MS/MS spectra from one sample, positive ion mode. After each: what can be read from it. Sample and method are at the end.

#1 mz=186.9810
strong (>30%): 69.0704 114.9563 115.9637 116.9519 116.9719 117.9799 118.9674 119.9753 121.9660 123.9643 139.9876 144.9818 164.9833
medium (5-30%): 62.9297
Reads as inorganic or metal-containing ion. Retention 3.2 min.

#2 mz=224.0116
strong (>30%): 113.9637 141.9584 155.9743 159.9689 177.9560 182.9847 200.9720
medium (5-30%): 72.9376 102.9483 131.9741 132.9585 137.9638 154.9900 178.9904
Reads as inorganic or metal-containing ion. Retention 3.2 min.

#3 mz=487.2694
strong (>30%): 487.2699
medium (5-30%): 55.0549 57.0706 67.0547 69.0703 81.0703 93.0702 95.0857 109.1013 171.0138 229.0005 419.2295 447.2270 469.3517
Small ions: 109.1013 C8H13+, 95.0857 C7H11+, 93.0702 C7H9+, 81.0703 C6H9+, 69.0703 C5H9+, 67.0547 C5H7+, 57.0706 C4H9+, 55.0549 C4H7+. No confident formula. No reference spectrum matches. Retention 3.3 min.

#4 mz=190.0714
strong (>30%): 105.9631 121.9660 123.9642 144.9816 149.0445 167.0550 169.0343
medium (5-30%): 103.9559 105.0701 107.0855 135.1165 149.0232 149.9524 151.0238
No confident formula. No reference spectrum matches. Retention 3.3 min.

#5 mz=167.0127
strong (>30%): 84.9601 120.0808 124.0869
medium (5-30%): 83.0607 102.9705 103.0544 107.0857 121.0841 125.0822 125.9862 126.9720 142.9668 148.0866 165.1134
Reads as inorganic or metal-containing ion. A better scan would help confirm this. Retention 3.3 min.

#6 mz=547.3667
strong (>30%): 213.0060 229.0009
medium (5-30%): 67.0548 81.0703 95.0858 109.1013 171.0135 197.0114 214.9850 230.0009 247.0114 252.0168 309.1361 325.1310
Small ions: 109.1013 C8H13+, 95.0858 C7H11+, 81.0703 C6H9+, 67.0548 C5H7+. No confident formula. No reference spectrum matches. Retention 3.3 min.

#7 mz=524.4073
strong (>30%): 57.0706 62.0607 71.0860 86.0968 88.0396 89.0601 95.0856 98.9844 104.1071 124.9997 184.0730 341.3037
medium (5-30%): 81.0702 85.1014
Ion formula probably C27H59NO6P+. Retention 3.3 min.
Fragment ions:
- 57.0706 = C4H9+
- 62.0607 = C2H8NO+
- 71.0860 = C5H11+
- 81.0702 = C6H9+
- 85.1014 = C6H13+
- 86.0968 = C5H12N+
- 88.0396 = C3H6NO2+
- 95.0856 = C7H11+
- 98.9844 = H4O4P+
- 104.1071 = C5H14NO+
- 124.9997 = C2H6O4P+
- 184.0730 = C5H15NO4P+
- 341.3037 = C21H41O3+

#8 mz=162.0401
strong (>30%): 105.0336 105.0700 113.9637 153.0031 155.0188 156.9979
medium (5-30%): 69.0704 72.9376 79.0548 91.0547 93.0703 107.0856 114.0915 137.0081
No confident formula. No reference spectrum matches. Retention 3.3 min.

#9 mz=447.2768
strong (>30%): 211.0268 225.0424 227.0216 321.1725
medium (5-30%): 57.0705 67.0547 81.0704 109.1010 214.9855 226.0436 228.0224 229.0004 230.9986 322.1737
Small ions: 109.1010 C8H13+, 81.0704 C6H9+, 67.0547 C5H7+, 57.0705 C4H9+. No confident formula. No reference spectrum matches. Retention 3.3 min.

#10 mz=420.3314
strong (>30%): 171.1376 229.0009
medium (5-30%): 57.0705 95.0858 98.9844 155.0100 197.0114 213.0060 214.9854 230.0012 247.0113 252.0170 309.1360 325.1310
Ion formula probably C22H46NO6+. Retention 3.4 min.

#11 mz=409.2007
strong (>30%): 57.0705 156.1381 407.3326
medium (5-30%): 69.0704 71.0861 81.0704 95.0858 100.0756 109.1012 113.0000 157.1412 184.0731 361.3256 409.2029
Small ions: 109.1012 C8H13+, 100.0756 C5H10NO+, 95.0858 C7H11+, 81.0704 C6H9+, 71.0861 C5H11+, 69.0704 C5H9+, 57.0705 C4H9+. No confident formula. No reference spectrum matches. Retention 3.4 min.

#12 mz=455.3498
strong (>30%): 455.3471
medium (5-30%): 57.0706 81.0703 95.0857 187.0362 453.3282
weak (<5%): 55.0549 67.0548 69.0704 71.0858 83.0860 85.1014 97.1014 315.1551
Small ions: 97.1014 C7H13+, 95.0857 C7H11+, 85.1014 C6H13+, 83.0860 C6H11+, 81.0703 C6H9+, 71.0858 C5H11+, 69.0704 C5H9+, 67.0548 C5H7+, 57.0706 C4H9+, 55.0549 C4H7+. No confident formula. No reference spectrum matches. Retention 3.4 min.

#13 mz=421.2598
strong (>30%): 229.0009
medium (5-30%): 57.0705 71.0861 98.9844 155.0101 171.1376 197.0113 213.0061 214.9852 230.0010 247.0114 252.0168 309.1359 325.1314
Small ions: 71.0861 C5H11+, 57.0705 C4H9+. No confident formula. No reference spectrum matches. Retention 3.4 min.

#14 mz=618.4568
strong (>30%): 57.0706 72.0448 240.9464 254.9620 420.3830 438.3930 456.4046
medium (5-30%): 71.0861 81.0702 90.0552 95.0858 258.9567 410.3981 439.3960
Precursor loses C6H10O5 to 456.4046, C6H12O6 to 438.3930. Small ions: 95.0858 C7H11+, 90.0552 C3H8NO2+, 81.0702 C6H9+, 72.0448 C3H6NO+, 71.0861 C5H11+, 57.0706 C4H9+. No confident formula. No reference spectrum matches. Retention 3.4 min.

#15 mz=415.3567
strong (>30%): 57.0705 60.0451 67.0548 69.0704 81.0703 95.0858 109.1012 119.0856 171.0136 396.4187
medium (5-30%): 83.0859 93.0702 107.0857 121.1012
Ion formula probably C28H47O2+. Retention 3.4 min.
Chance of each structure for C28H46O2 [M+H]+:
- zymosterol intermediate 1a, CC(C)=CCCC(C)C1CCC2C3=C(CCC21C)C1(C)CCC(O)C(CO)C1CC3: 10%
- 4alpha-formyl-5alpha-cholest-7-en-3beta-ol, CC(C)CCCC(C)C1CCC2C3=CCC4C(C=O)C(O)CCC4(C)C3CCC21C: 7%
- C=C(CCC(C)C1CCC2C3=C(CCC21C)C1(C)CCC(O)CC1C(O)C3)C(C)C: 7%
- not listed: 76%
Fragment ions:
- 57.0705 = C4H9+
- 67.0548 = C5H7+
- 69.0704 = C5H9+
- 81.0703 = C6H9+
- 83.0859 = C6H11+
- 93.0702 = C7H9+
- 95.0858 = C7H11+
- 107.0857 = C8H11+
- 109.1012 = C8H13+
- 119.0856 = C9H11+
- 121.1012 = C9H13+

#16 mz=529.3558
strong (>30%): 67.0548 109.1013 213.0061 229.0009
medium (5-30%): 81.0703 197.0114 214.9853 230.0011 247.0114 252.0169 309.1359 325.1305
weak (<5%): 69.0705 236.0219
Small ions: 109.1013 C8H13+, 81.0703 C6H9+, 67.0548 C5H7+. No confident formula. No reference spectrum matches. Retention 3.4 min.

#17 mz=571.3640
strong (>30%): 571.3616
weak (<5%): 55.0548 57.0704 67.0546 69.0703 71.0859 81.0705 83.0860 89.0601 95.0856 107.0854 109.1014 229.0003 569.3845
Small ions: 109.1014 C8H13+, 107.0854 C8H11+, 95.0856 C7H11+, 89.0601 C4H9O2+, 83.0860 C6H11+, 81.0705 C6H9+, 71.0859 C5H11+, 69.0703 C5H9+, 67.0546 C5H7+, 57.0704 C4H9+, 55.0548 C4H7+. No confident formula. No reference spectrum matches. Retention 3.4 min.

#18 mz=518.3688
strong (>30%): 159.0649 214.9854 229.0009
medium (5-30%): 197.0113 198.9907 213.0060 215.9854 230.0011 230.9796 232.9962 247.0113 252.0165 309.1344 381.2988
Ion formula C27H52NO8+; adduct and structure open. Retention 3.4 min.

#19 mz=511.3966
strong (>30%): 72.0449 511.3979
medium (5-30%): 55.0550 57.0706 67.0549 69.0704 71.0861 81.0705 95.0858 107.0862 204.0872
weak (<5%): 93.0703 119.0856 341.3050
Ion formula C28H56NaO6+; adduct and structure open. Likely class: Organooxygen compounds. Another ion of the same compound would help confirm this. Retention 3.4 min.
Fragment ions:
- 55.0550 = C4H7+
- 57.0706 = C4H9+
- 67.0549 = C5H7+
- 69.0704 = C5H9+
- 71.0861 = C5H11+
- 81.0705 = C6H9+
- 93.0703 = C7H9+
- 95.0858 = C7H11+
- 107.0862 = C8H11+
- 119.0856 = C9H11+
- 341.3050 = C21H41O3+
- 511.3979 = C28H56NaO6+ precursor

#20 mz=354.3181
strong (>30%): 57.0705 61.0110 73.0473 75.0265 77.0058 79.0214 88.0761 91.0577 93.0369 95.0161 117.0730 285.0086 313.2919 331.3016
Small ions: 88.0761 C4H10NO+, 57.0705 C4H9+. No confident formula. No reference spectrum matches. Retention 3.5 min.

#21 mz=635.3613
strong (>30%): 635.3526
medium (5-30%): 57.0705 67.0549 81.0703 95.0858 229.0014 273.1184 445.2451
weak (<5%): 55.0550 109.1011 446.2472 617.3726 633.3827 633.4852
Small ions: 109.1011 C8H13+, 95.0858 C7H11+, 81.0703 C6H9+, 67.0549 C5H7+, 57.0705 C4H9+, 55.0550 C4H7+. No confident formula. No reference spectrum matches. Retention 3.5 min.

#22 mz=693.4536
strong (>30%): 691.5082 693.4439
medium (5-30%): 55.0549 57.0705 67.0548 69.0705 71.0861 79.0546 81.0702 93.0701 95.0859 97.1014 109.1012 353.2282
Small ions: 109.1012 C8H13+, 97.1014 C7H13+, 95.0859 C7H11+, 93.0701 C7H9+, 81.0702 C6H9+, 79.0546 C6H7+, 71.0861 C5H11+, 69.0705 C5H9+, 67.0548 C5H7+, 57.0705 C4H9+, 55.0549 C4H7+. No confident formula. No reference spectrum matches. Retention 3.5 min.

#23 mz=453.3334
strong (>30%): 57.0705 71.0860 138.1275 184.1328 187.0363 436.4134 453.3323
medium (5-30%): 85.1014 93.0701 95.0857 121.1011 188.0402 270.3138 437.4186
Small ions: 138.1275 C9H16N+, 121.1011 C9H13+, 95.0857 C7H11+, 93.0701 C7H9+, 85.1014 C6H13+, 71.0860 C5H11+, 57.0705 C4H9+. No confident formula. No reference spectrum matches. Retention 3.5 min.

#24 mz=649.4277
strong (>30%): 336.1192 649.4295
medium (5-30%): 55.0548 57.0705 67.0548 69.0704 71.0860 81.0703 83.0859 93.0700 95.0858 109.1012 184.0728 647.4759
Small ions: 109.1012 C8H13+, 95.0858 C7H11+, 93.0700 C7H9+, 83.0859 C6H11+, 81.0703 C6H9+, 71.0860 C5H11+, 69.0704 C5H9+, 67.0548 C5H7+, 57.0705 C4H9+, 55.0548 C4H7+. No confident formula. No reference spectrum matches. Retention 3.5 min.

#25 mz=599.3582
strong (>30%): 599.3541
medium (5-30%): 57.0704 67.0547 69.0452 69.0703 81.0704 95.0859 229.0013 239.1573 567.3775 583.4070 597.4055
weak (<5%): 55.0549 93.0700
Small ions: 95.0859 C7H11+, 93.0700 C7H9+, 81.0704 C6H9+, 69.0703 C5H9+, 69.0452 C3H5N2+, 67.0547 C5H7+, 57.0704 C4H9+, 55.0549 C4H7+. No confident formula. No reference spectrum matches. Retention 3.5 min.

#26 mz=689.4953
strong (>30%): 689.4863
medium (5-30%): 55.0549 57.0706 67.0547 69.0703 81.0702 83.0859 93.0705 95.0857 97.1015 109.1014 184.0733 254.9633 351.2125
Small ions: 109.1014 C8H13+, 97.1015 C7H13+, 95.0857 C7H11+, 93.0705 C7H9+, 83.0859 C6H11+, 81.0702 C6H9+, 69.0703 C5H9+, 67.0547 C5H7+, 57.0706 C4H9+, 55.0549 C4H7+. No confident formula. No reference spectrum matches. Retention 3.6 min.

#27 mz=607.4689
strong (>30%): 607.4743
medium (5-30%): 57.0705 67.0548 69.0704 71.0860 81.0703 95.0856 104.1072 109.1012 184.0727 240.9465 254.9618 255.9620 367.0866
Small ions: 109.1012 C8H13+, 104.1072 C5H14NO+, 95.0856 C7H11+, 81.0703 C6H9+, 71.0860 C5H11+, 69.0704 C5H9+, 67.0548 C5H7+, 57.0705 C4H9+. No confident formula. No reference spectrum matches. Retention 3.6 min.

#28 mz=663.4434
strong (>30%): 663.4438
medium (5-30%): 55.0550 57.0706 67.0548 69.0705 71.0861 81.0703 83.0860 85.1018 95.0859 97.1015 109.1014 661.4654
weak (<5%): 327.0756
Small ions: 109.1014 C8H13+, 97.1015 C7H13+, 95.0859 C7H11+, 85.1018 C6H13+, 83.0860 C6H11+, 81.0703 C6H9+, 71.0861 C5H11+, 69.0705 C5H9+, 67.0548 C5H7+, 57.0706 C4H9+. No confident formula. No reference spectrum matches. Retention 3.6 min.

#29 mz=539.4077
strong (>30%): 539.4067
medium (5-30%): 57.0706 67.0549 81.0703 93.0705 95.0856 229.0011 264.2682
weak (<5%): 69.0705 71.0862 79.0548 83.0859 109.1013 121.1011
Small ions: 121.1011 C9H13+, 109.1013 C8H13+, 95.0856 C7H11+, 93.0705 C7H9+, 83.0859 C6H11+, 81.0703 C6H9+, 79.0548 C6H7+, 71.0862 C5H11+, 69.0705 C5H9+, 67.0549 C5H7+, 57.0706 C4H9+. No confident formula. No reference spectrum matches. Retention 3.6 min.

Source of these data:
Mass spectrometer: Q Exactive Plus
Method: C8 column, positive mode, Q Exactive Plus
Run type: pooled QC
Dataset: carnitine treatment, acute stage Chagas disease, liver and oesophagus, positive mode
